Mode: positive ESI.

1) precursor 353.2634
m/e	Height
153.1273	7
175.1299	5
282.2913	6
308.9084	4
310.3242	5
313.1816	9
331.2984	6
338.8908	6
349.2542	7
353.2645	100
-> Best ion formula, uncertain: C19H38NaO4+. This ion alone may not settle the call. Retention time: 7.2 min.

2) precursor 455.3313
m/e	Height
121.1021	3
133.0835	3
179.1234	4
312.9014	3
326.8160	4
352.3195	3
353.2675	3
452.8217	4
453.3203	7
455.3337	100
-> Best ion formula, uncertain: C24H48NaO6+. This ion alone may not settle the call. Retention time: 7.2 min.

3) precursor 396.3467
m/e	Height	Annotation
95.0851	5	C7H11+
112.1116	20	C7H14N+
127.1478	4	C9H19+
256.2643	9	C16H34NO+
258.2715	6
262.1089	4
350.3442	36	C23H44NO+ loss of CH2O2
351.3383	6
394.2583	4
396.3454	100	precursor
-> Best ion formula, uncertain: C24H46NO3+. Retention time: 7.2 min.

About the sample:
Species: Homo sapiens
Instrument: maXis
Method: C18 reverse phase, ESI positive, maXis
Clinical group: healthy
Extract: ethanol-water 1:1
Material: facial skin swab
Title: Shiseido skin samples
